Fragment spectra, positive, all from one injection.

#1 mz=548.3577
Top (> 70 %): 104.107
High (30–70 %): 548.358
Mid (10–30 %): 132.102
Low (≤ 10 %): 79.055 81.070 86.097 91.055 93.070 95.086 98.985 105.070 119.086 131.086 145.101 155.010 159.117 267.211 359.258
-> By mass alone: 132.102 C6H14NO2+, 104.107 C5H14NO+. Often a marker: 104.107 (choline); isomers are possible. Observed at 9.9 min.

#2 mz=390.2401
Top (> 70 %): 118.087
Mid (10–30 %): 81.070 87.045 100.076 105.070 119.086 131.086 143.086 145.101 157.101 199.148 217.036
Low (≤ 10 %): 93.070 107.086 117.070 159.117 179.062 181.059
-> By mass alone: 159.117 C12H15+, 143.086 C11H11+, 131.086 C10H11+, 119.086 C9H11+, 118.087 C5H12NO2+, 117.070 C9H9+, 107.086 C8H11+, 105.070 C8H9+, 100.076 C5H10NO+, 93.070 C7H9+, 87.045 C4H7O2+, 81.070 C6H9+. Candidate ion formulas, none certain: C19H37NO5P+, score 0.18. Observed at 9.4 min.

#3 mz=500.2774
Top (> 70 %): 98.985 [H4O4P+]
High (30–70 %): 91.055 [C7H7+] 93.070 [C7H9+] 131.086 [C10H11+]
Mid (10–30 %): 79.055 [C6H7+] 81.071 [C6H9+] 95.086 [C7H11+] 105.070 [C8H9+] 107.086 [C8H11+] 117.070 [C9H9+] 119.086 [C9H11+] 133.101 145.101 157.101 159.117 [C12H15+] 171.117 [C13H15+] 311.236 385.274
-> Likely the lipid LPA 22:6 (C25H39O7P, [M+NH4]+). Observed at 10.5 min.

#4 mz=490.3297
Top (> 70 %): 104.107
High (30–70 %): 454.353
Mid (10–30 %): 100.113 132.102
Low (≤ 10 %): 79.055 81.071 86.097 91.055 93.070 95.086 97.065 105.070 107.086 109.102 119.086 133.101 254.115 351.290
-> By mass alone: 132.102 C6H14NO2+, 109.102 C8H13+, 104.107 C5H14NO+, 100.113 C6H14N+, 97.065 C6H9O+, 95.086 C7H11+, 81.071 C6H9+. Often a marker: 104.107 (choline); isomers are possible. Observed at 10.4 min.

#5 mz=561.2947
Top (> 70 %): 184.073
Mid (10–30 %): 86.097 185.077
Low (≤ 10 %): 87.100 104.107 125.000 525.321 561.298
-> By mass alone: 104.107 C5H14NO+, 86.097 C5H12N+. Observed at 10.1 min.

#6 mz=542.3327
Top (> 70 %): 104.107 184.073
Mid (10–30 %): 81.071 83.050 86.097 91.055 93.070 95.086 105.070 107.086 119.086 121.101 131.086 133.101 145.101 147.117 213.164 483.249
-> By mass alone: 131.086 C10H11+, 119.086 C9H11+, 107.086 C8H11+, 105.070 C8H9+, 104.107 C5H14NO+, 95.086 C7H11+, 93.070 C7H9+, 91.055 C7H7+, 86.097 C5H12N+, 83.050 C5H7O+, 81.071 C6H9+. Often a marker: 104.107 (choline); isomers are possible. Observed at 10.1 min.

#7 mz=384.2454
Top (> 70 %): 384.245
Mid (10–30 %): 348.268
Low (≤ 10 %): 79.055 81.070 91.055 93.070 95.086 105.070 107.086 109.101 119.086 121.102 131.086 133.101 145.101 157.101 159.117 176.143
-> By mass alone: 159.117 C12H15+, 131.086 C10H11+, 119.086 C9H11+, 109.101 C8H13+, 107.086 C8H11+, 105.070 C8H9+, 95.086 C7H11+, 93.070 C7H9+, 91.055 C7H7+, 81.070 C6H9+, 79.055 C6H7+. Often a marker: 91.055 (benzyl or tropylium); isomers are possible. Observed at 9.5 min.

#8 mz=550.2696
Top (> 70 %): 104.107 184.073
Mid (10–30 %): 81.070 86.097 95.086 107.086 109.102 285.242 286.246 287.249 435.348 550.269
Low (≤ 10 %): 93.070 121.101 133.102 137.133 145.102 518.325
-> By mass alone: 137.133 C10H17+, 109.102 C8H13+, 107.086 C8H11+, 104.107 C5H14NO+, 95.086 C7H11+, 93.070 C7H9+, 86.097 C5H12N+, 81.070 C6H9+. Often a marker: 104.107 (choline); isomers are possible. Candidate ion formulas, none certain: C34H36N3O4+, score 0.36. Observed at 9.6 min.

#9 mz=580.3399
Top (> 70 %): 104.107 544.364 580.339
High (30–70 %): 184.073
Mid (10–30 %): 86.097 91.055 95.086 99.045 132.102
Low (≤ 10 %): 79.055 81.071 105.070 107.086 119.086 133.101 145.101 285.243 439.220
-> By mass alone: 132.102 C6H14NO2+, 119.086 C9H11+, 107.086 C8H11+, 105.070 C8H9+, 104.107 C5H14NO+, 99.045 C5H7O2+, 95.086 C7H11+, 91.055 C7H7+, 86.097 C5H12N+, 79.055 C6H7+. Often a marker: 104.107 (choline); isomers are possible. Observed at 10.4 min.

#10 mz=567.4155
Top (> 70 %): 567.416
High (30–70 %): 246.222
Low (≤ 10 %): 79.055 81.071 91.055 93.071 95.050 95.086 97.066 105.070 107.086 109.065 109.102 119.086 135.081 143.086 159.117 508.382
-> Candidate ion formulas, none certain: C35H55N2O4+, score 0.58. If right, neutral C35H54N2O4, [M+H]+. Assuming C35H55N2O4+: fragment formulas: 246.222 C17H28N+, 159.117 C12H15+, 143.086 C11H11+, 135.081 C9H11O+, 119.086 C9H11+, 109.102 C8H13+, 109.065 C7H9O+, 107.086 C8H11+, 105.070 C8H9+, 97.066 C6H9O+, 95.086 C7H11+, 95.050 C6H7O+, 93.071 C7H9+, 91.055 C7H7+, 81.071 C6H9+, 79.055 C6H7+. Observed at 9.4 min.

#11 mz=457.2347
Top (> 70 %): 98.985 [H4O4P+] 267.211 [C20H27+] 285.220
High (30–70 %): 81.071 [C6H9+] 131.086 [C10H11+] 133.101 145.101 159.117 [C12H15+] 173.133 [C13H17+] 187.148 [C14H19+] 201.164 [C15H21+] 359.258 [C23H35O3+ loss of H3PO4]
Mid (10–30 %): 91.055 [C7H7+] 93.070 [C7H9+] 95.086 [C7H11+] 107.086 [C8H11+] 117.070 [C9H9+] 119.086 [C9H11+]
-> A weak lead: LPA 20:5, C23H37O7P, [M+H]+. Observed at 10.1 min.

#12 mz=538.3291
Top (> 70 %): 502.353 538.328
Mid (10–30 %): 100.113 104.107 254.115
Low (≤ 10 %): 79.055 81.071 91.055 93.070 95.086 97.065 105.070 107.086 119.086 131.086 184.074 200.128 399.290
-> Precursor loses HCl to 502.353. By mass alone: 131.086 C10H11+, 119.086 C9H11+, 105.070 C8H9+, 104.107 C5H14NO+, 100.113 C6H14N+, 97.065 C6H9O+, 95.086 C7H11+, 93.070 C7H9+, 91.055 C7H7+, 81.071 C6H9+, 79.055 C6H7+. Often a marker: 104.107 (choline); isomers are possible. Observed at 10.3 min.

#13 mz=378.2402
Top (> 70 %): 262.253
High (30–70 %): 94.066 [C6H8N+]
Mid (10–30 %): 79.055 [C6H7+] 80.050 [C5H6N+] 81.071 [C6H9+] 91.055 [C7H7+] 93.071 [C7H9+] 95.086 [C7H11+] 105.070 [C8H9+] 107.086 [C8H11+] 117.070 [C9H9+] 119.086 [C9H11+] 131.086 [C10H11+] 133.101 143.085 [C11H11+] 145.101 304.183 343.191
-> Composition C18H37NO5P+; not identified further. A better scan would help confirm this. Observed at 9.4 min.

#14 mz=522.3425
Top (> 70 %): 104.107 [C5H14NO+] 479.217
High (30–70 %): 522.342 [C29H48NO7+ (precursor)]
Mid (10–30 %): 81.071 [C6H9+] 93.070 [C7H9+] 95.086 [C7H11+] 109.102 [C8H13+] 119.086 [C9H11+] 120.967 132.102 [C6H14NO2+] 145.101 461.206
Low (≤ 10 %): 79.055 [C6H7+] 91.055 [C7H7+] 105.070 [C8H9+] 107.086 [C8H11+] 195.002 381.243
-> Likely formula C29H47NO7 ([M+H]+, ion C29H48NO7+). A better scan would help confirm this. Observed at 9.7 min.

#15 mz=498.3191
Top (> 70 %): 104.107 [C5H14NO+] 184.073 [C5H15NO4P+]
Mid (10–30 %): 86.097 [C5H12N+] 498.320 [C23H49NO8P+ (precursor)]
Low (≤ 10 %): 81.071 [C6H9+] 93.070 95.086 97.102 105.070 107.086 109.065 109.102 119.086 125.000 [C2H6O4P+] 131.086 145.101 448.283 [C22H43NO6P+ loss of CH6O2] 480.306
-> A weak lead: LPC 15:0;O, C23H48NO8P, [M+H]+. Observed at 9.5 min.

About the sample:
Source given for the study: environmental samples
Mass spectrometer: Q Exactive
Preparation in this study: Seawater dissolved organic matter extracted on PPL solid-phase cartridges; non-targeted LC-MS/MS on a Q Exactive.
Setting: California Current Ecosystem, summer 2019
Extract: PPL solid-phase extraction
Material: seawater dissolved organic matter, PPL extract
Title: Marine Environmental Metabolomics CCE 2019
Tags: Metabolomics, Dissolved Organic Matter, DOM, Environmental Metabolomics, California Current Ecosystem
